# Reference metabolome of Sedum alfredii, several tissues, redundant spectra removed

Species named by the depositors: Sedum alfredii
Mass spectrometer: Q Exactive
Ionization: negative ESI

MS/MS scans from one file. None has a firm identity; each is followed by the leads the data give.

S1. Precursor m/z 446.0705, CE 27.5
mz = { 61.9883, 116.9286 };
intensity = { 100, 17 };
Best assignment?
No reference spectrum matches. No formula scored well.

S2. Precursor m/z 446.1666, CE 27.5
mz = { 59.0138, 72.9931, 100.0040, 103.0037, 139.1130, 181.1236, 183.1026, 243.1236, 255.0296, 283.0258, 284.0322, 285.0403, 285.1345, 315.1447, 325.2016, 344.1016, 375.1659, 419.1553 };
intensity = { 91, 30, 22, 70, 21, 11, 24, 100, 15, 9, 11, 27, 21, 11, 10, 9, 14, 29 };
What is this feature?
Best ion formula, uncertain: C19H28NO11-. (p = 0.83).
Peak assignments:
  59.0138 C2H3O2-
  72.9931 C2HO3-
  100.0040 C3H2NO3-
  103.0037 C3H3O4-
  139.1130 C9H15O-
  181.1236 C11H17O2-
  183.1026 C10H15O3-
  243.1236 C12H19O5-
  285.1345 C14H21O6-

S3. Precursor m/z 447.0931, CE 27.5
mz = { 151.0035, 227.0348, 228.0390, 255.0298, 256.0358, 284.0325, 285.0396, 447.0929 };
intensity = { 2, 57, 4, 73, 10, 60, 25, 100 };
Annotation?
[M-H]- of C21H20O11; probably Kaempferol-3-O-glucoside, O=c1c(OC2OC(CO)C(O)C(O)C2O)c(-c2ccc(O)cc2)oc2cc(O)cc(O)c12 or a near isomer. Likely class: Flavonoids. (p = 0.86).
Peak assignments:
  227.0348 C13H7O4-
  447.0929 precursor
Candidates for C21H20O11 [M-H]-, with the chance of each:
  Kaempferol-3-O-glucoside, O=c1c(OC2OC(CO)C(O)C(O)C2O)c(-c2ccc(O)cc2)oc2cc(O)cc(O)c12 0.86
  not listed 0.14

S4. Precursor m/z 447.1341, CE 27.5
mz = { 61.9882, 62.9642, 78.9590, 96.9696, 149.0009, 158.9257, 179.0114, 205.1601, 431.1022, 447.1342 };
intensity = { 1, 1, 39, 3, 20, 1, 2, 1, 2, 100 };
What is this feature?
Best ion formula, uncertain: C19H29O8P2-. (p = 0.57).
Peak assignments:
  78.9590 O3P-
  96.9696 H2O4P-
  149.0009 C4H6O4P-
  179.0114 C5H8O5P-
  447.1342 precursor
Candidates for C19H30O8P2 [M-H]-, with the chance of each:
  CC(C)(C)c1ccc(OP2(=O)OCC3(COP(=O)(O)OC3)CO2)c(C(C)(C)C)c1 0.47
  not listed 0.53

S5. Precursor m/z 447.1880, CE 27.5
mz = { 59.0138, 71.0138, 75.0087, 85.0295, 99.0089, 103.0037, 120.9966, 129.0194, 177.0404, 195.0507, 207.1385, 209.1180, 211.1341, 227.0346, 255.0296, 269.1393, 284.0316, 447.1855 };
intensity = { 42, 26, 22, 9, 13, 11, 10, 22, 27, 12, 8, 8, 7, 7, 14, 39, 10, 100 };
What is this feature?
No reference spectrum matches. No formula scored well. Small ions: 103.0037 C3H3O4-, 99.0089 C4H3O3-, 85.0295 C4H5O2-, 75.0087 C2H3O3-, 71.0138 C3H3O2-, 59.0138 C2H3O2-.

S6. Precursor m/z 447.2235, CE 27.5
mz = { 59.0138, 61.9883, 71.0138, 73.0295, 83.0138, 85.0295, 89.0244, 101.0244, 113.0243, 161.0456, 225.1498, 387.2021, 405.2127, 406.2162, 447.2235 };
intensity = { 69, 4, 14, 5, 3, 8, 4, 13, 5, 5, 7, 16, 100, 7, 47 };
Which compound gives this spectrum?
The ion is C21H35O10-.

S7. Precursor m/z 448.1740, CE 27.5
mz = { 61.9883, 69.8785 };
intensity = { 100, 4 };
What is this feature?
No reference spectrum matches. Formula candidates: C19H31NO9P- 0.80.

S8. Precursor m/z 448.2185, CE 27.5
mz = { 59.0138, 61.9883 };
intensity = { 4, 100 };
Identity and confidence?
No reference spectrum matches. Formula candidates: C20H34NO10- 0.86.

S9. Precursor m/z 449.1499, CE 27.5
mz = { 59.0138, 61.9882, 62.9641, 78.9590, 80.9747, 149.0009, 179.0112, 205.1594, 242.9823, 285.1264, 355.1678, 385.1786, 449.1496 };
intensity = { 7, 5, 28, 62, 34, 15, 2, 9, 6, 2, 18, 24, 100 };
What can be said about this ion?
C19H31O8P2-; most likely C19H32O8P2 as [M-H]-. No structure assigned. (p = 0.71).
Peak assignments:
  59.0138 C2H3O2-
  78.9590 O3P-
  80.9747 H2O3P-
  149.0009 C4H6O4P-
  449.1496 precursor

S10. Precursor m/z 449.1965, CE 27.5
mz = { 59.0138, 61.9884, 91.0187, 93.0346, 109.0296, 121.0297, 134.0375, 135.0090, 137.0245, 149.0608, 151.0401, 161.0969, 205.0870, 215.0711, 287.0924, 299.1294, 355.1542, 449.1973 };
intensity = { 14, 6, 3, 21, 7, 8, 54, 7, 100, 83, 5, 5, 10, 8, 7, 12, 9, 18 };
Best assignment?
Best ion formula, uncertain: C27H29O6-. (p = 0.82).
Peak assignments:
  59.0138 C2H3O2-
  93.0346 C6H5O-
  109.0296 C6H5O2-
  121.0297 C7H5O2-
  134.0375 C8H6O2-•
  137.0245 C7H5O3-
  149.0608 C9H9O2-
  151.0401 C8H7O3-
  161.0969 C11H13O-
  205.0870 C12H13O3-
  215.0711 C13H11O3-
  299.1294 C18H19O4-
  449.1973 precursor

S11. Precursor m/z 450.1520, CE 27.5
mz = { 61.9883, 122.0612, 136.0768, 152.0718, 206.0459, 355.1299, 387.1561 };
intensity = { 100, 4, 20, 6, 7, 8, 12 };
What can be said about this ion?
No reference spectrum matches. No formula scored well. Small ions: 152.0718 C8H10NO2-, 136.0768 C8H10NO-.

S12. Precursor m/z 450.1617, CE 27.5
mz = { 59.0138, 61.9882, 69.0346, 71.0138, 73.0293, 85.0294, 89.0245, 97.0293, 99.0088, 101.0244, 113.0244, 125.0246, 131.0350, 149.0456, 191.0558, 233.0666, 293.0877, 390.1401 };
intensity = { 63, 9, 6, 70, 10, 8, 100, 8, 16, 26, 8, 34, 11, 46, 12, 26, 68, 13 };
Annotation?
C18H28NO12-; most likely C16H25NO10 as [M+CH3COO]-. No structure assigned. (p = 0.84).
Peak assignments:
  59.0138 C2H3O2-
  69.0346 C4H5O-
  71.0138 C3H3O2-
  73.0293 C3H5O2-
  85.0294 C4H5O2-
  89.0245 C3H5O3-
  97.0293 C5H5O2-
  99.0088 C4H3O3-
  101.0244 C4H5O3-
  113.0244 C5H5O3-
  125.0246 C6H5O3-
  131.0350 C5H7O4-
  149.0456 C5H9O5-
  191.0558 C7H11O6-
  233.0666 C9H13O7-
Candidates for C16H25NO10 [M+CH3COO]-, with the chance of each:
  C=C(C)C(C#N)OC1OC(COC2OCC(O)(CO)C2O)C(O)C(O)C1O (in silico) 0.08
  CC(C#N)=CCOC1OC(COC2OCC(O)(CO)C2O)C(O)C(O)C1O (in silico) 0.07
  Proacaciberin, C=C(C)C(C#N)OC1OC(COC2OCC(O)C(O)C2O)C(O)C(O)C1O 0.04
  not listed 0.81

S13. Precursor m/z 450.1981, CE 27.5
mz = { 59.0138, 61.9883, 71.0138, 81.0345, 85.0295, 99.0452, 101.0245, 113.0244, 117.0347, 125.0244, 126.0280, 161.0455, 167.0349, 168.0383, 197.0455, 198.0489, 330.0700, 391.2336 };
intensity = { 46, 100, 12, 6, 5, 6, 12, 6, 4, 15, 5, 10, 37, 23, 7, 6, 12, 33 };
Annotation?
Best ion formula, uncertain: C19H32NO11-. (p = 0.54).
Peak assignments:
  59.0138 C2H3O2-
  71.0138 C3H3O2-
  81.0345 C5H5O-
  85.0295 C4H5O2-
  99.0452 C5H7O2-
  101.0245 C4H5O3-
  113.0244 C5H5O3-
  117.0347 C8H5O-
  125.0244 C6H5O3-
  161.0455 C6H9O5-
  167.0349 C8H7O4-
  197.0455 C9H9O5-

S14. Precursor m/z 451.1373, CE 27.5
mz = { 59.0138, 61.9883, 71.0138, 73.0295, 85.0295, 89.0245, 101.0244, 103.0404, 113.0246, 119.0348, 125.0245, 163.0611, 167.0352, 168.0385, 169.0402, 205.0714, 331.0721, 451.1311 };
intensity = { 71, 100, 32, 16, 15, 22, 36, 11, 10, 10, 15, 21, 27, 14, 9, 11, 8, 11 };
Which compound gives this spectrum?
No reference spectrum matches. No formula scored well. Small ions: 125.0245 C6H5O3-, 113.0246 C5H5O3-, 103.0404 C4H7O3-, 101.0244 C4H5O3-, 89.0245 C3H5O3-, 85.0295 C4H5O2-, 73.0295 C3H5O2-, 71.0138 C3H3O2-, 59.0138 C2H3O2-. Possible markers: 89.0245 (lactate).

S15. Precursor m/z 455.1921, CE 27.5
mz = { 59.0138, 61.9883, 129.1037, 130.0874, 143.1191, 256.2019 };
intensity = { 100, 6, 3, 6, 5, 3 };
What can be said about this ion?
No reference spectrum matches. No formula scored well. Small ions: 130.0874 C6H12NO2-, 59.0138 C2H3O2-.

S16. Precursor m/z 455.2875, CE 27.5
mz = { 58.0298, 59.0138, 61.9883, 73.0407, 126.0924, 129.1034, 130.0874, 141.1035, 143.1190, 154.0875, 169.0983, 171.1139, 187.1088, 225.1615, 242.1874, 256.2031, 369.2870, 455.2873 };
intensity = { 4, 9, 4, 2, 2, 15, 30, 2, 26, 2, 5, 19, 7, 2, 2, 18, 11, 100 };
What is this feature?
Best ion formula, uncertain: C22H39N4O6-. (p = 0.59).
Peak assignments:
  58.0298 C2H4NO-
  59.0138 C2H3O2-
  73.0407 C2H5N2O-
  126.0924 C7H12NO-
  129.1034 C6H13N2O-
  130.0874 C6H12NO2-
  141.1035 C7H13N2O-
  143.1190 C7H15N2O-
  154.0875 C8H12NO2-
  169.0983 C8H13N2O2-
  171.1139 C8H15N2O2-
  187.1088 C8H15N2O3-
  225.1615 C12H21N2O2-
  242.1874 C12H24N3O2-
  256.2031 C13H26N3O2-
  455.2873 precursor

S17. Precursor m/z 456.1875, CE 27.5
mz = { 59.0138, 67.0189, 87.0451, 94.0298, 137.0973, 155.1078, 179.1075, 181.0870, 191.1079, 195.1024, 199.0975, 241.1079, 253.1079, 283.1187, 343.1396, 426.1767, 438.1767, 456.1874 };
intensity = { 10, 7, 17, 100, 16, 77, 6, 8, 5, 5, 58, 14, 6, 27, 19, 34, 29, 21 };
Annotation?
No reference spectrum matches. No formula scored well. Small ions: 155.1078 C9H15O2-, 137.0973 C9H13O-, 94.0298 C5H4NO-, 87.0451 C4H7O2-, 67.0189 C4H3O-, 59.0138 C2H3O2-.

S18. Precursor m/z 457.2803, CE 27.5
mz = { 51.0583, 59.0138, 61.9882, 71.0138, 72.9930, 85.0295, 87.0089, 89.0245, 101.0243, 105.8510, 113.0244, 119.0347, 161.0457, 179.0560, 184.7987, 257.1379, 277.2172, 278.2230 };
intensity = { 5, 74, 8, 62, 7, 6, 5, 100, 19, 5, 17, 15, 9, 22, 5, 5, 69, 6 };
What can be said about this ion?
Best ion formula, uncertain: C24H41O8-. (p = 0.60).
Peak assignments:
  59.0138 C2H3O2-
  71.0138 C3H3O2-
  72.9930 C2HO3-
  85.0295 C4H5O2-
  87.0089 C3H3O3-
  89.0245 C3H5O3-
  101.0243 C4H5O3-
  113.0244 C5H5O3-
  119.0347 C4H7O4-
  161.0457 C6H9O5-
  179.0560 C6H11O6-

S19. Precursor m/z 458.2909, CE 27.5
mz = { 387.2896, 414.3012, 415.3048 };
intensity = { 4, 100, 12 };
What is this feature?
Best ion formula, uncertain: C27H40NO5-.

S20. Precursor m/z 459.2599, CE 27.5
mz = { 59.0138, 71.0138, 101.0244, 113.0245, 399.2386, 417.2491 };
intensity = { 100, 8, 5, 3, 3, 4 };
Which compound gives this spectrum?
C23H39O9-; most likely C23H40O9 as [M-H]-. No structure assigned. (p = 0.74).
Peak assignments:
  59.0138 C2H3O2-
  71.0138 C3H3O2-
  101.0244 C4H5O3-

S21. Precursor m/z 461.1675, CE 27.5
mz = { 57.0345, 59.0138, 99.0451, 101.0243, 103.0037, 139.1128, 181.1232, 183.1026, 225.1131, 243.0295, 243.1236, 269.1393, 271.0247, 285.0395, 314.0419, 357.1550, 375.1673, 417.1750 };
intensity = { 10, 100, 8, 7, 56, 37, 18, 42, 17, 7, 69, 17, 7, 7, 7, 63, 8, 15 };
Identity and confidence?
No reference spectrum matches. Formula candidates: C21H25N4O8- 0.33. Small ions: 139.1128 C9H15O-, 103.0037 C3H3O4-, 101.0243 C4H5O3-, 99.0451 C5H7O2-, 59.0138 C2H3O2-, 57.0345 C3H5O-.

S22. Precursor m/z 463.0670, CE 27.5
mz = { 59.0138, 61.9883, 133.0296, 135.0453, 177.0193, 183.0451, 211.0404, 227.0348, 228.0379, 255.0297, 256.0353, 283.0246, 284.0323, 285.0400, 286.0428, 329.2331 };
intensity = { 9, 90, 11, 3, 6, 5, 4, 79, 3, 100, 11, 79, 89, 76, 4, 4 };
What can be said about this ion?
Best ion formula, uncertain: C24H15O10-.

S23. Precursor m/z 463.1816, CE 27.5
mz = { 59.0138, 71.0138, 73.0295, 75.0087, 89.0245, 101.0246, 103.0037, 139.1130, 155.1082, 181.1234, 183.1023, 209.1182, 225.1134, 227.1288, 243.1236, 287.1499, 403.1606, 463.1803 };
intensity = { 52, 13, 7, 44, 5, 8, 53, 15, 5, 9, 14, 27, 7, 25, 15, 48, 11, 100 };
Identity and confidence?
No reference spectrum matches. No formula scored well. Losses from the precursor: C2H4O2 to 403.1606, C6H8O6 to 287.1499. Small ions: 155.1082 C9H15O2-, 139.1130 C9H15O-, 103.0037 C3H3O4-, 101.0246 C4H5O3-, 89.0245 C3H5O3-, 75.0087 C2H3O3-, 73.0295 C3H5O2-, 71.0138 C3H3O2-, 59.0138 C2H3O2-.

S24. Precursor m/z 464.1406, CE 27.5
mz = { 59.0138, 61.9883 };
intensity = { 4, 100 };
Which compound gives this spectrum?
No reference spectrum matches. Formula candidates: C18H26NO13- 0.90.

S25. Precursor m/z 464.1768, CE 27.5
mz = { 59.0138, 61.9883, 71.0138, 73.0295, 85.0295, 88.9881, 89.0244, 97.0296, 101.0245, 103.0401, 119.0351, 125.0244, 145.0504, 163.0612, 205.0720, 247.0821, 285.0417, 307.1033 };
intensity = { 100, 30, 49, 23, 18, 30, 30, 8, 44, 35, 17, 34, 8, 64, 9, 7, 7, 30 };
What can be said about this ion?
Best ion formula, uncertain: C19H30NO12-. (p = 0.79).
Peak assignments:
  59.0138 C2H3O2-
  71.0138 C3H3O2-
  73.0295 C3H5O2-
  85.0295 C4H5O2-
  88.9881 C2HO4-
  89.0244 C3H5O3-
  97.0296 C5H5O2-
  101.0245 C4H5O3-
  103.0401 C4H7O3-
  119.0351 C4H7O4-
  125.0244 C6H5O3-
  145.0504 C6H9O4-
  163.0612 C6H11O5-
  205.0720 C8H13O6-
